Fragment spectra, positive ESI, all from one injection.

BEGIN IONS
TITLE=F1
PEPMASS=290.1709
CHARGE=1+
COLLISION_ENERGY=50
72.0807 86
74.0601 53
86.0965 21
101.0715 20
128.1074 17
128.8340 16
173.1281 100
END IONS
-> Tentatively Thr-Val-Ala, CC(NC(=O)C(NC(=O)C(N)C(C)O)C(C)C)C(=O)O or a related isomer (C12H23N3O5, [M+H]+). Confidence 0.60. Elutes at 429 s.
Fragment ions: 173.1281 = C8H17N2O2+; 128.1074 = C7H14NO+; 101.0715 = C4H9N2O+; 86.0965 = C5H12N+; 74.0601 = C3H8NO+; 72.0807 = C4H10N+
Candidates for C12H23N3O5 [M+H]+, with the chance of each: Thr-Val-Ala, CC(NC(=O)C(NC(=O)C(N)C(C)O)C(C)C)C(=O)O: 60%; something else: 40%

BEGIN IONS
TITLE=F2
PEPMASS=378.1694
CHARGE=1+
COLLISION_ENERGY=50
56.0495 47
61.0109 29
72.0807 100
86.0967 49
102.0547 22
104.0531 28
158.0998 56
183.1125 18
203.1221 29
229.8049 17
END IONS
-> Ion C15H28N3O6S+, likely [M+H]+ of C15H27N3O6S; structure open. Confidence 0.75. Elutes at 429 s.
Fragment ions: 203.1221 = C9H19N2OS+; 183.1125 = C9H15N2O2+; 158.0998 = C8H16NS+; 104.0531 = C4H10NS+; 102.0547 = C4H8NO2+; 86.0967 = C5H12N+; 72.0807 = C4H10N+; 61.0109 = C2H5S+; 56.0495 = C3H6N+

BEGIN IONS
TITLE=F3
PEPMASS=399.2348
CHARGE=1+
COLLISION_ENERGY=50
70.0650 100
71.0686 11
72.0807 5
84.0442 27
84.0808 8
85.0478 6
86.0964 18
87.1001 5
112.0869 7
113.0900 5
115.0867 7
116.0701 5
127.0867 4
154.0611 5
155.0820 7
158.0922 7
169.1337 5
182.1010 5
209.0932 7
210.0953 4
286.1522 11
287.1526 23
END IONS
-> Ion C17H31N6O5+, likely [M+H]+ of C17H30N6O5; structure open. Confidence 0.82. Elutes at 429 s.
Fragment ions: 286.1522 = C13H22N2O5+•; 169.1337 = C9H17N2O+; 158.0922 = C6H12N3O2+; 155.0820 = C7H11N2O2+; 154.0611 = C6H8N3O2+; 127.0867 = C6H11N2O+; 116.0701 = C5H10NO2+; 115.0867 = C5H11N2O+; 112.0869 = C5H10N3+; 86.0964 = C5H12N+; 84.0808 = C5H10N+; 84.0442 = C4H6NO+; 72.0807 = C4H10N+; 70.0650 = C4H8N+

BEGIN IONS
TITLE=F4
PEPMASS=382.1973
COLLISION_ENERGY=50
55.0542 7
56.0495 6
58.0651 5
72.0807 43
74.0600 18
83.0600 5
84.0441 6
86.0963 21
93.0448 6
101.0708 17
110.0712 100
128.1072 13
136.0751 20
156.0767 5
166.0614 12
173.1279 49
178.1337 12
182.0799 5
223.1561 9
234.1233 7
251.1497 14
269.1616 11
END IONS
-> Tentatively Thr-Val-Tyr, CC(C)C(NC(=O)C(N)C(C)O)C(=O)NC(Cc1ccc(O)cc1)C(=O)O or a related isomer (C18H27N3O6, [M+H]+). Confidence 0.52. Elutes at 430 s.
Fragment ions: 269.1616 = C14H23NO4+•; 251.1497 = C11H23O6+; 234.1233 = C12H16N3O2+; 178.1337 = C10H16N3+; 173.1279 = C8H17N2O2+; 166.0614 = C7H8N3O2+; 156.0767 = C6H10N3O2+; 136.0751 = C8H10NO+; 128.1072 = C7H14NO+; 110.0712 = C5H8N3+; 101.0708 = C4H9N2O+; 93.0448 = C5H5N2+; 86.0963 = C5H12N+; 84.0441 = C4H6NO+; 83.0600 = C4H7N2+; 74.0600 = C3H8NO+; 72.0807 = C4H10N+; 58.0651 = C3H8N+; 56.0495 = C3H6N+; 55.0542 = C4H7+
Candidates for C18H27N3O6 [M+H]+, with the chance of each: Thr-Val-Tyr, CC(C)C(NC(=O)C(N)C(C)O)C(=O)NC(Cc1ccc(O)cc1)C(=O)O: 36%; something else: 64%

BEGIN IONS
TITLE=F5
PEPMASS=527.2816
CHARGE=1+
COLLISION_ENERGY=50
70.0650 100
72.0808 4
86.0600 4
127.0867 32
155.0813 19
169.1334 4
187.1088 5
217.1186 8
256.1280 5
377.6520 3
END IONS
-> Tentative composition C23H39N6O8+. Likely class: Polypeptides. Confidence 0.70. Elutes at 431 s.
Fragment ions: 169.1334 = C9H17N2O+; 155.0813 = C7H11N2O2+; 127.0867 = C6H11N2O+; 86.0600 = C4H8NO+; 72.0808 = C4H10N+; 70.0650 = C4H8N+

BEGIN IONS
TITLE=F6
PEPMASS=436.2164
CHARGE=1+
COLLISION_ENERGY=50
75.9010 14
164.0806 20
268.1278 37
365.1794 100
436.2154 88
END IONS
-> Tentative composition C18H31N5NaO6+. Confidence 0.73. Elutes at 431 s.
Fragment ions: 436.2154 = precursor; 365.1794 = C15H26N4NaO5+

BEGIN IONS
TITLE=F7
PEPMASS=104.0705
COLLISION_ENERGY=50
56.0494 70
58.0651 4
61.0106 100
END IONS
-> Ion C4H10NO2+, likely [M+H]+ of C4H9NO2; structure open. Much of the strong signal is not assigned to this ion. The spectrum may be mixed. Elutes at 431 s.

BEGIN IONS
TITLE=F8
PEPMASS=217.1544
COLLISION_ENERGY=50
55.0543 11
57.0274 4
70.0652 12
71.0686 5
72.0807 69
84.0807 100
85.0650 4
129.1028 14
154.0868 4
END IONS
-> Ion C10H21N2O3+, likely [M+H]+ of C10H20N2O3; structure open. Confidence 0.85. The spectrum may be mixed. Elutes at 431 s.
Fragment ions: 154.0868 = C8H12NO2+; 129.1028 = C6H13N2O+; 85.0650 = C5H9O+; 84.0807 = C5H10N+; 72.0807 = C4H10N+; 70.0652 = C4H8N+; 55.0543 = C4H7+
Candidates for C10H20N2O3 [M+H]+, with the chance of each: Valylvaline, CC(C)C(N)C(=O)NC(C(=O)O)C(C)C: 12%; something else: 88%

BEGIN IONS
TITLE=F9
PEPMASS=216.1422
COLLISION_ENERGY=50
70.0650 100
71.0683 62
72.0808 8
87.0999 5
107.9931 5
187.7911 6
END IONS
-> [M+H]+ of C10H18N2O3; probably H-Pro-Val-OH, CC(C)C(NC(=O)C1CCCN1)C(=O)O or a near isomer. Likely class: Carboxylic acids and derivatives. The selected precursor is its M+1 isotope peak. Confidence 0.73. Elutes at 431 s.

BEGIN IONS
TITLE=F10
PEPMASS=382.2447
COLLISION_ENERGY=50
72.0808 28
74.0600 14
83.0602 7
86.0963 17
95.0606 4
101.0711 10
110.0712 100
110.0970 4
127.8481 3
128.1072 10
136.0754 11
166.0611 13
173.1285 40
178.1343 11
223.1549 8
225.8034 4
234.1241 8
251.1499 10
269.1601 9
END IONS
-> Tentatively CCC(C)C(N)C(=O)NC(Cc1cnc[nH]1)C(=O)NC(CC(C)C)C(=O)O or a related isomer (C18H31N5O4, [M+H]+). Likely class: Polypeptides. Confidence 0.51. The spectrum may be mixed. Elutes at 431 s.
Fragment ions: 269.1601 = C12H21N4O3+; 251.1499 = C12H19N4O2+; 234.1241 = C12H16N3O2+; 223.1549 = C11H19N4O+; 178.1343 = C10H16N3+; 173.1285 = C8H17N2O2+; 166.0611 = C7H8N3O2+; 136.0754 = C8H10NO+; 128.1072 = C7H14NO+; 110.0712 = C5H8N3+; 101.0711 = C4H9N2O+; 95.0606 = C5H7N2+; 86.0963 = C5H12N+; 83.0602 = C4H7N2+; 74.0600 = C3H8NO+; 72.0808 = C4H10N+

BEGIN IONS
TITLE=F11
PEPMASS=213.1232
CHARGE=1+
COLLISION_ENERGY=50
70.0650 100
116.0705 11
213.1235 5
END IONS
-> Tentatively Pro-Pro, O=C(O)C1CCCN1C(=O)C1CCCN1 or a related isomer (C10H16N2O3, [M+H]+). Likely class: Carboxylic acids and derivatives. Confidence 0.58. Elutes at 431 s.
Fragment ions: 213.1235 = precursor; 116.0705 = C5H10NO2+; 70.0650 = C4H8N+
Candidates for C10H16N2O3 [M+H]+, with the chance of each: Pro-Pro, O=C(O)C1CCCN1C(=O)C1CCCN1: 58%; something else: 42%

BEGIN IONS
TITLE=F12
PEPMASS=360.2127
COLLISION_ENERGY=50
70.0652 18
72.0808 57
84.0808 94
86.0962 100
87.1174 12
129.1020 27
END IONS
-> Tentatively Ile-Val-Glu, CCC(C)C(N)C(=O)NC(C(=O)NC(CCC(=O)O)C(=O)O)C(C)C or a related isomer (C16H29N3O6, [M+H]+). Confidence 0.51. Elutes at 432 s.
Fragment ions: 129.1020 = C6H13N2O+; 87.1174 = C6H15+; 86.0962 = C5H12N+; 84.0808 = C5H10N+; 72.0808 = C4H10N+; 70.0652 = C4H8N+

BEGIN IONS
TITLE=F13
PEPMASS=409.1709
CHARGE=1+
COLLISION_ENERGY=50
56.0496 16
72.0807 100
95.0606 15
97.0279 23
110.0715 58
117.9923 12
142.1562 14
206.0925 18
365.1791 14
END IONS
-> Precursor loses C8H13NO5 to 206.0925. Fragments with one fitting formula: 110.0715 C5H8N3+, 97.0279 C5H5O2+, 95.0606 C5H7N2+, 72.0807 C4H10N+, 56.0496 C3H6N+. Possible markers: 110.0715 (histidine immonium). Candidate ion formulas, none certain: C18H25N4O7+ (84% of fragment height). Elutes at 432 s.

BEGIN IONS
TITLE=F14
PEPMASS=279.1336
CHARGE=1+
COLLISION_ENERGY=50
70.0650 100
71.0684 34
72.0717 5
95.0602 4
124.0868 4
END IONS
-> [M+H]+ of C14H18N2O4; probably prolyltyrosine, O=C(O)C(Cc1ccc(O)cc1)NC(=O)C1CCCN1 or a near isomer. Likely class: Carboxylic acids and derivatives. Confidence 0.78. Elutes at 433 s.
Fragment ions: 95.0602 = C5H7N2+; 70.0650 = C4H8N+
Candidates for C14H18N2O4 [M+H]+, with the chance of each: prolyltyrosine, O=C(O)C(Cc1ccc(O)cc1)NC(=O)C1CCCN1: 78%; something else: 22%

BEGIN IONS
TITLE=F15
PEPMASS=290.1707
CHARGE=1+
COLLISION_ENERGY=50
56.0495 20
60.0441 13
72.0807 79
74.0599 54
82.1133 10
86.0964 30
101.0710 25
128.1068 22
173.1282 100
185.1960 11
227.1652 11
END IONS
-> Tentatively Thr-Val-Ala, CC(NC(=O)C(NC(=O)C(N)C(C)O)C(C)C)C(=O)O or a related isomer (C12H23N3O5, [M+H]+). Confidence 0.60. Elutes at 433 s.
Fragment ions: 173.1282 = C8H17N2O2+; 128.1068 = C7H14NO+; 101.0710 = C4H9N2O+; 86.0964 = C5H12N+; 74.0599 = C3H8NO+; 72.0807 = C4H10N+; 60.0441 = C2H6NO+; 56.0495 = C3H6N+
Candidates for C12H23N3O5 [M+H]+, with the chance of each: Thr-Val-Ala, CC(NC(=O)C(NC(=O)C(N)C(C)O)C(C)C)C(=O)O: 60%; something else: 40%

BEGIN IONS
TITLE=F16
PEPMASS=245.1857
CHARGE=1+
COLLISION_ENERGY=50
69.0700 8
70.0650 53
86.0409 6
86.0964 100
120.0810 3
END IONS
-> Tentatively H-Leu-Ile-OH, CCC(C)C(NC(=O)C(N)CC(C)C)C(=O)O or a related isomer (C12H24N2O3, [M+H]+). Likely class: Carboxylic acids and derivatives. Confidence 0.57. Elutes at 433 s.
Fragment ions: 86.0964 = C5H12N+; 70.0650 = C4H8N+; 69.0700 = C5H9+

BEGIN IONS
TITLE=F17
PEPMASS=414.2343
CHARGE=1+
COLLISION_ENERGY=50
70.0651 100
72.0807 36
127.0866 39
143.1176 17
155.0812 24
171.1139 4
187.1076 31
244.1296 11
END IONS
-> Tentatively CC(N)C(=O)NC(C(=O)NCC(=O)N1CCCC1C(=O)NC(C)C(=O)O)C(C)C or a related isomer (C18H31N5O6, [M+H]+). Likely class: Polypeptides. Confidence 0.51. Elutes at 433 s.
Fragment ions: 244.1296 = C10H18N3O4+; 187.1076 = C8H15N2O3+; 155.0812 = C7H11N2O2+; 143.1176 = C7H15N2O+; 127.0866 = C6H11N2O+; 72.0807 = C4H10N+; 70.0651 = C4H8N+
Candidates for C18H31N5O6 [M+H]+, with the chance of each: CC(N)C(=O)NC(C(=O)NCC(=O)N1CCCC1C(=O)NC(C)C(=O)O)C(C)C: 39%; CC(NC(=O)C1CCCN1C(=O)CNC(=O)C(C)NC(=O)C(N)C(C)C)C(=O)O (in silico): 3%; something else: 58%

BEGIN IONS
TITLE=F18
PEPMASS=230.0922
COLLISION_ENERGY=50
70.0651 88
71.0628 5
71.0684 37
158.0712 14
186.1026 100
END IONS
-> Tentative composition C12H12N3O2+. Confidence 0.55. Elutes at 434 s.
Fragment ions: 186.1026 = C11H12N3+; 158.0712 = C9H8N3+; 70.0651 = C4H8N+

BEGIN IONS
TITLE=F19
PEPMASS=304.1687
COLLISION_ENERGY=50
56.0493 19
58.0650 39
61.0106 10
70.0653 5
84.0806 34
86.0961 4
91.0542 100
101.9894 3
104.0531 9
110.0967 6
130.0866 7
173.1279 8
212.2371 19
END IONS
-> Candidate ion formulas, none certain: C13H26N3O3S+ (88% of fragment height); C21H22NO+ (65% of fragment height). If right, neutral C13H25N3O3S, [M+H]+. If C13H26N3O3S+: assigned ions: 173.1279 C8H17N2O2+, 130.0866 C6H12NO2+, 110.0967 C7H12N+, 104.0531 C4H10NS+, 91.0542 C7H7+, 84.0806 C5H10N+, 70.0653 C4H8N+, 61.0106 C2H5S+, 58.0650 C3H8N+, 56.0493 C3H6N+. The spectrum may be mixed. Elutes at 434 s.

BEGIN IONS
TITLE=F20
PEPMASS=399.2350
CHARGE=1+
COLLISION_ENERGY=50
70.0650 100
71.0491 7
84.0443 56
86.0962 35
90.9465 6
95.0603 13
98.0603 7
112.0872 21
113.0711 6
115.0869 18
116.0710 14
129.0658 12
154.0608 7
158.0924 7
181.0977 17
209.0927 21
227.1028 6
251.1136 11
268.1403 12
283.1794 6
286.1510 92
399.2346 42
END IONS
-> Tentatively Pyroglutamylisoleucylarginine, CCC(C)C(NC(=O)C1CCC(=O)N1)C(=O)NC(CCCN=C(N)N)C(=O)O or a related isomer (C17H30N6O5, [M+H]+). Confidence 0.62. Elutes at 434 s.
Fragment ions: 399.2346 = precursor; 286.1510 = C11H20N5O4+; 268.1403 = C11H18N5O3+; 251.1136 = C11H15N4O3+; 227.1028 = C10H15N2O4+; 209.0927 = C10H13N2O3+; 181.0977 = C9H13N2O2+; 158.0924 = C6H12N3O2+; 154.0608 = C6H8N3O2+; 129.0658 = C5H9N2O2+; 116.0710 = C5H10NO2+; 115.0869 = C5H11N2O+; 113.0711 = C5H9N2O+; 112.0872 = C5H10N3+; 98.0603 = C5H8NO+; 95.0603 = C5H7N2+; 86.0962 = C5H12N+; 84.0443 = C4H6NO+; 71.0491 = C4H7O+; 70.0650 = C4H8N+

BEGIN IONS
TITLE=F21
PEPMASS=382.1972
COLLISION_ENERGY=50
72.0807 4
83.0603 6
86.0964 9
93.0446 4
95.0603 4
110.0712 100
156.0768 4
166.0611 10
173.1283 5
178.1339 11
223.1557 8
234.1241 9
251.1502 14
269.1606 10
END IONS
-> Tentatively Thr-Val-Tyr, CC(C)C(NC(=O)C(N)C(C)O)C(=O)NC(Cc1ccc(O)cc1)C(=O)O or a related isomer (C18H27N3O6, [M+H]+). This scan alone may not settle the call. Confidence 0.52. The spectrum may be mixed. Elutes at 434 s.
Fragment ions: 234.1241 = C12H16N3O2+; 178.1339 = C10H16N3+; 173.1283 = C8H17N2O2+; 166.0611 = C7H8N3O2+; 110.0712 = C5H8N3+; 95.0603 = C5H7N2+; 86.0964 = C5H12N+; 83.0603 = C4H7N2+
Candidates for C18H27N3O6 [M+H]+, with the chance of each: Thr-Val-Tyr, CC(C)C(NC(=O)C(N)C(C)O)C(=O)NC(Cc1ccc(O)cc1)C(=O)O: 32%; something else: 68%

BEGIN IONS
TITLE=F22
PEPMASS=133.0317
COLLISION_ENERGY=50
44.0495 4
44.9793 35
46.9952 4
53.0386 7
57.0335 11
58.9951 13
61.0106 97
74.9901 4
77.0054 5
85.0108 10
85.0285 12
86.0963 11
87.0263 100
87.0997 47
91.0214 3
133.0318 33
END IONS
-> Precursor loses CH2O2 to 87.0263, CH4S to 85.0285. Fragments with one fitting formula: 85.0285 C4H5O2+, 57.0335 C3H5O+, 53.0386 C4H5+. Elutes at 434 s.

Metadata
Mass spectrometer: Thermo Orbitrap Exploris 240
Sample: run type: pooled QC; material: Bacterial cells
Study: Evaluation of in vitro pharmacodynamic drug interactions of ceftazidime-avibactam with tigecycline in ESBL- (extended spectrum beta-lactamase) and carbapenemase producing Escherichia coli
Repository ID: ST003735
